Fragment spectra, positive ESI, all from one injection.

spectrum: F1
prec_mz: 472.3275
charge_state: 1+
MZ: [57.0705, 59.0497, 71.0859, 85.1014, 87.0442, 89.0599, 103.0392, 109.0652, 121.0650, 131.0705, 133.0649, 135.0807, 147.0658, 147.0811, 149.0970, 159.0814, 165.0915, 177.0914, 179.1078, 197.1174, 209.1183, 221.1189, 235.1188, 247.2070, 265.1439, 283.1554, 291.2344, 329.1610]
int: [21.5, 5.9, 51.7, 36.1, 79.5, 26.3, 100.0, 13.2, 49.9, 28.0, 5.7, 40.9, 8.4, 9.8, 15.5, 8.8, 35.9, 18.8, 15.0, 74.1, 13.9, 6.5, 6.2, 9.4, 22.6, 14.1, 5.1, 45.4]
annotation: ["C4H9+", "C3H7O+", "C5H11+", "C6H13+", "C4H7O2+", null, "C4H7O3+", "C7H9O+", "C8H9O+", "C6H11O3+", "C9H9O+", "C9H11O+", "C6H11O4+", "C10H11O+", "C10H13O+", "C11H11O+", "C10H13O2+", "C11H13O2+", "C11H15O2+", "C11H17O3+", "C12H17O3+", null, "C10H19O6+", "C17H27O+", null, "C15H23O5+", null, "C16H25O7+"]
Call: [M+NH4]+ of C25H42O7; a weak lead is CCCCCCCCCc1ccc(OCCOCCOCCOCCOCC(=O)O)cc1 or something close to it. Confidence 0.52. Retention time: 413 s.
Chance of each structure for C25H42O7 [M+NH4]+: CCCCCCCCCc1ccc(OCCOCCOCCOCCOCC(=O)O)cc1 0.21 | CCC(C)CCC(CC)c1ccc(OCCOCCOCCOCCOCC(=O)O)cc1 0.09 | CCCCCCC(C)(C)c1ccc(OCCOCCOCCOCCOCC(=O)O)cc1 (in silico) 0.05 | none of these 0.65

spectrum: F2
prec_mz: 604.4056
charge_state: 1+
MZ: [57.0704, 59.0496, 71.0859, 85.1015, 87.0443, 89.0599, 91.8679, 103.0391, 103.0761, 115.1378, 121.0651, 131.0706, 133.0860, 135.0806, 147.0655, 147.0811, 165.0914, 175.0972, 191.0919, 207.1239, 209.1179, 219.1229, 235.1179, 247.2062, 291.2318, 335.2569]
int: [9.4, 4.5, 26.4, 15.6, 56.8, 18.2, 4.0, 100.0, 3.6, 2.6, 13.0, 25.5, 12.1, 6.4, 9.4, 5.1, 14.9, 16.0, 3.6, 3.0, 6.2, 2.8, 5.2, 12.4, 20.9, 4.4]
annotation: ["C4H9+", "C3H7O+", "C5H11+", "C6H13+", "C4H7O2+", "C4H9O2+", null, "C4H7O3+", null, null, "C8H9O+", "C6H11O3+", "C6H13O3+", "C9H11O+", "C6H11O4+", "C10H11O+", "C10H13O2+", "C8H15O4+", null, null, "C12H17O3+", null, "C10H19O6+", "C17H27O+", "C19H31O2+", null]
Call: [M+NH4]+ of C31H54O10; a weak lead is CCCCCCCCCc1ccc(OCCOCCOCCOCCOCCOCCOCCOCC(=O)O)cc1 or something close to it. Class: Phenol ethers. Confidence 0.52. Retention time: 412 s.
Chance of each structure for C31H54O10 [M+NH4]+: CCCCCCCCCc1ccc(OCCOCCOCCOCCOCCOCCOCCOCC(=O)O)cc1 0.39 | CCC(C)CCC(CC)c1ccc(OCCOCCOCCOCCOCCOCCOCCOCC(=O)O)cc1 0.05 | CCCCCCC(C)(C)c1ccc(OCCOCCOCCOCCOCCOCCOCCOCC(=O)O)cc1 (in silico) 0.03 | none of these 0.53

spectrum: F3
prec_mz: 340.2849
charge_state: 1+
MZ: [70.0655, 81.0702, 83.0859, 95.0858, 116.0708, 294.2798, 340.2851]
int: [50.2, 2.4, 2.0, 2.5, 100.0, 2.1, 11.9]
annotation: ["C4H8N+", null, null, null, "C5H10NO2+", null, "precursor"]
Call: Likely formula C20H37NO3 ([M+H]+, ion C20H38NO3+). Class: Carboxylic acids and derivatives. Confidence 0.95. Retention time: 442 s.
Chance of each structure for C20H37NO3 [M+H]+: 1-pentadecanoylpyrrolidine-2-carboxylic acid, CCCCCCCCCCCCCCC(=O)N1CCCC1C(=O)O (in silico) 0.06 | CCCCCCCCC(C)CC(C)CC(=O)N1CCCC1C(=O)O (in silico) 0.04 | none of these 0.90

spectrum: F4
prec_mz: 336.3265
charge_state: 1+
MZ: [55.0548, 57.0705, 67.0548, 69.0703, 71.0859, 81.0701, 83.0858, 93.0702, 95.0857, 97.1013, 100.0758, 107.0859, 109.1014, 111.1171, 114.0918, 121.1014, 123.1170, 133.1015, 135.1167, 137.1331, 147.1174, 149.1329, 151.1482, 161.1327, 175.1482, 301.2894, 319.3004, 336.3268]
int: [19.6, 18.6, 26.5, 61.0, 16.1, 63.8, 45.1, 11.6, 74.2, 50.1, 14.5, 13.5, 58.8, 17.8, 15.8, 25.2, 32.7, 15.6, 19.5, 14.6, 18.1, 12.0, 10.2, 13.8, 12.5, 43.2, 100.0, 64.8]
annotation: ["C4H7+", "C4H9+", "C5H7+", "C5H9+", "C5H11+", "C6H9+", "C6H11+", "C7H9+", "C7H11+", "C7H13+", "C5H10NO+", "C8H11+", "C8H13+", "C8H15+", "C6H12NO+", "C9H13+", "C9H15+", "C10H13+", "C10H15+", "C10H17+", "C11H15+", "C11H17+", "C11H19+", "C12H17+", "C13H19+", "C22H37+ loss of H2O + NH3", "C22H39O+ loss of NH3", "precursor"]
Call: A weak lead: FA 22:2 amide, C22H41NO, [M+H]+. Confidence 0.92. Retention time: 514 s.

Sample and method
Source given for the study: Bacteria
Acquired on: Q Exactive
Study design: Cheese-associated bacterial cultures were grown under different levels of iron limitation, with and without added iron, and extracted with methanol to look for siderophores. Cultures of two isolates and a CCA medium series are compared across dilution levels of the medium.
Treatment: iron added
Strain: JB182
Data set: Cheese culture extracts 20190516
